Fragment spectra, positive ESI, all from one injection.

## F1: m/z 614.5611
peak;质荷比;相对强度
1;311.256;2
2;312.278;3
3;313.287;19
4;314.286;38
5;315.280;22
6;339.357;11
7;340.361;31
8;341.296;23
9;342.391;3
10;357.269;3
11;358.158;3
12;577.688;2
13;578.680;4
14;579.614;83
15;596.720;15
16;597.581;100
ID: Tentative composition C37H74NO5+. What was isolated is the M+2 isotope of that ion. Observed at 61.5 min.

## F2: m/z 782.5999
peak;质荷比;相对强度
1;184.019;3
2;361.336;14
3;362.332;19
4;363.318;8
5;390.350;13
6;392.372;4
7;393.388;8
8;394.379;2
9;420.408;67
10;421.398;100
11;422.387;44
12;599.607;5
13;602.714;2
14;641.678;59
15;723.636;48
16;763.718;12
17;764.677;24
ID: Tentative composition C45H85NO7P+. This scan alone may not settle the call. Observed at 61.3 min.

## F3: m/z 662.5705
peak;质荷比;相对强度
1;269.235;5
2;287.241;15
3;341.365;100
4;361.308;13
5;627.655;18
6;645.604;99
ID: Tentative composition C41H76NO5+. This scan alone may not settle the call. Much of the strong signal is not assigned to this ion. Observed at 61.7 min.

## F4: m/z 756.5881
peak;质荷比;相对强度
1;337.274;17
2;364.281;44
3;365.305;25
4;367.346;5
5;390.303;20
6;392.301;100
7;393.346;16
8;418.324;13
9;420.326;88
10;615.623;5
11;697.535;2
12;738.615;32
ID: Tentative composition C43H83NO7P+. Observed at 61.8 min.

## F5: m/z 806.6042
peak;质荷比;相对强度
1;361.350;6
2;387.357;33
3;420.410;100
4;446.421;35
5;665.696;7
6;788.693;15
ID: Composition C47H85NO7P+; not identified further. This scan alone may not settle the call. Much of the strong signal is not assigned to this ion. Observed at 61.6 min.

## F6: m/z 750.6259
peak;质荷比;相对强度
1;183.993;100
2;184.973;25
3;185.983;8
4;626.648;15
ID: Tentative composition C42H87NO7P+. What was isolated is the M+2 isotope of that ion. Observed at 61.4 min.

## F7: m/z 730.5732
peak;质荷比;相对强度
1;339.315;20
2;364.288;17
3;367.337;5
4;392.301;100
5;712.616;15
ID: Tentative composition C41H81NO7P+. Observed at 61.5 min.

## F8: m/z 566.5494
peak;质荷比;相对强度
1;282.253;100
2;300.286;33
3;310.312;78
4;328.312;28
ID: Tentative composition C36H72NO3+. Observed at 61.8 min.

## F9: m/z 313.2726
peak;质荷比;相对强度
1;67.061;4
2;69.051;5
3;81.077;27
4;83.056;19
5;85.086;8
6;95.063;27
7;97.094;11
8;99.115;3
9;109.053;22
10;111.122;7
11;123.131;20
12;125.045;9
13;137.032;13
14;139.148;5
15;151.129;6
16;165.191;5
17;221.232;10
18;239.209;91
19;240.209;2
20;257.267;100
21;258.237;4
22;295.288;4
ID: Tentative composition C19H37O3+. This scan alone may not settle the call. Observed at 61.1 min.

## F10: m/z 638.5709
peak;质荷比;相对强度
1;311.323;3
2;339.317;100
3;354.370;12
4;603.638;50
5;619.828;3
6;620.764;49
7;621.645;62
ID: Composition C39H76NO5+; not identified further. This scan alone may not settle the call. Much of the strong signal is not assigned to this ion. Observed at 61.6 min.

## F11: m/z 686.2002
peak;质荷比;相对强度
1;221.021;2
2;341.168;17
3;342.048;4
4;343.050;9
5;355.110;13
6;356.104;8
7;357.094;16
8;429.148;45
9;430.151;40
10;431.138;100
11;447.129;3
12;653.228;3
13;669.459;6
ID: Likely siloxane background ion. This scan alone may not settle the call. Observed at 61.3 min.

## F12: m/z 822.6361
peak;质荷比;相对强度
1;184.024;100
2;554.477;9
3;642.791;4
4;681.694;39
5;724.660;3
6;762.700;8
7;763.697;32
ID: Tentative composition C48H89NO7P+. This scan alone may not settle the call. Observed at 61.2 min.

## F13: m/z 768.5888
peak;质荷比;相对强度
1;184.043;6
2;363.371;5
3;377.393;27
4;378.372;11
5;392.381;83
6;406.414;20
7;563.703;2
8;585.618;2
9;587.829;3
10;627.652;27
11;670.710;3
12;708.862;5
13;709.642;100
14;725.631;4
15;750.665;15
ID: Tentative composition C44H83NO7P+. Much of the strong signal is not assigned to this ion. Observed at 61.2 min.

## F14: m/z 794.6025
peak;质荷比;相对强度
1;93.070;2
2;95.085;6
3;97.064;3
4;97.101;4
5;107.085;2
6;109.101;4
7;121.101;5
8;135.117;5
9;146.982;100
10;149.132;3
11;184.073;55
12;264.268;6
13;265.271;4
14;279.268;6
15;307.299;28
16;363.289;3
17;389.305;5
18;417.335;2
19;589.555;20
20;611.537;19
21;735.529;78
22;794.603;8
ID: A weak lead: PC O-36:2, C44H86NO7P, [M+Na]+. Observed at 61.2 min.
Peak formulas, by exact mass: 794.603 = C44H86NNaO7P+ precursor; 735.529 = C41H77NaO7P+ loss of C3H9N; 389.305 = C25H41O3+; 307.299 = C21H39O+; 279.268 = C19H35O+; 264.268 = C18H34N+; 146.982 = C2H5NaO4P+; 135.117 = C10H15+; 121.101 = C9H13+; 97.101 = C7H13+; 95.085 = C7H11+

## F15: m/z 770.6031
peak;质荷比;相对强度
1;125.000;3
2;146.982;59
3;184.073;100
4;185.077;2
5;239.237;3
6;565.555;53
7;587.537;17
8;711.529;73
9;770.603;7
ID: Tentative composition C42H86NNaO7P+. Class: Glycerophospholipids. Observed at 61.6 min.
Peak formulas, by exact mass: 770.603 = C42H86NNaO7P+ precursor; 711.529 = C39H77NaO7P+ loss of C3H9N; 565.555 = C37H73O3+; 146.982 = C2H5NaO4P+

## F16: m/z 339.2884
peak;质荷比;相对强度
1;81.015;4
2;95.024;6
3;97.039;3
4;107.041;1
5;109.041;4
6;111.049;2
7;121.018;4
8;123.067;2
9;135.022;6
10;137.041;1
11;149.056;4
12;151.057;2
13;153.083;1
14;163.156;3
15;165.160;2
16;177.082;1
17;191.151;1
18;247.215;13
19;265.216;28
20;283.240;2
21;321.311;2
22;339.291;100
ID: Low-mass fragments fit 97.039 C4H5N2O+, 95.024 C4H3N2O+. Observed at 61.4 min.

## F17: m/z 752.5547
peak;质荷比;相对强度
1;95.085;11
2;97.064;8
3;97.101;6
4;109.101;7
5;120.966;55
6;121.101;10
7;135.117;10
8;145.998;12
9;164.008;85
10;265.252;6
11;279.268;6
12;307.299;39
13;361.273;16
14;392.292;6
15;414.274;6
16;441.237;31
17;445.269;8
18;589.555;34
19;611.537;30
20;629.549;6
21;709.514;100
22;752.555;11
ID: Precursor loses C2H8NO4P to 611.537. Low-mass fragments fit 135.117 C10H15+, 121.101 C9H13+, 109.101 C8H13+, 97.101 C7H13+, 97.064 C6H9O+, 95.085 C7H11+. Observed at 61.1 min.

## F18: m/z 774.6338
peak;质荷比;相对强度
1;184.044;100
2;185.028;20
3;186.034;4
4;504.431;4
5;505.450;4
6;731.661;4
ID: Tentative composition C44H89NO7P+. Another ion of the same compound would help confirm this. Observed at 61.1 min.

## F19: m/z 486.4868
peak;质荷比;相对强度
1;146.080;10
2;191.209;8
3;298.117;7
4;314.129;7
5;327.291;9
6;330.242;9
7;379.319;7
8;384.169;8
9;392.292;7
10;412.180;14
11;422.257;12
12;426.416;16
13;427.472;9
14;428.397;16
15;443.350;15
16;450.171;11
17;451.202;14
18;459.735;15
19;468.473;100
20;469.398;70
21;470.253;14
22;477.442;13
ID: Tentative composition C30H64NO3+. Observed at 61.5 min.

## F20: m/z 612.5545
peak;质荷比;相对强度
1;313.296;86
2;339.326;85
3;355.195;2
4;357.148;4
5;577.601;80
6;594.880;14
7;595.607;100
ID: Tentative composition C37H74NO5+. Much of the strong signal is not assigned to this ion. Observed at 61.3 min.

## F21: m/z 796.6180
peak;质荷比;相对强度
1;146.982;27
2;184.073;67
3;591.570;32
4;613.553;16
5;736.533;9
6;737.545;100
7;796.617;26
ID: Tentative composition C44H88NNaO7P+. Class: Glycerophospholipids. Observed at 61.5 min.
Peak formulas, by exact mass: 796.617 = C44H88NNaO7P+ precursor; 737.545 = C41H79NaO7P+ loss of C3H9N; 146.982 = C2H5NaO4P+

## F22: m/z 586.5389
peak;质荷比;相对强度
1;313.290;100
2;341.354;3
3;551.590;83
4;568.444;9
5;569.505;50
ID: Tentative composition C35H72NO5+. Observed at 61.1 min.

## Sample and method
Sample origin: Homo sapiens
Mass spectrometer: LTQ Orbitrap Velos
Study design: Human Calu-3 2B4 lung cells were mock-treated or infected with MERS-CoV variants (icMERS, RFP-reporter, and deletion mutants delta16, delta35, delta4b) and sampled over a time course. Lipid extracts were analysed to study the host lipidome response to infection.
Time: 3 hours
Material: Calu-3 2B4 cells
Treatment: MERS-CoV delta16 mutant infection
Method: lipidomics, positive mode
Data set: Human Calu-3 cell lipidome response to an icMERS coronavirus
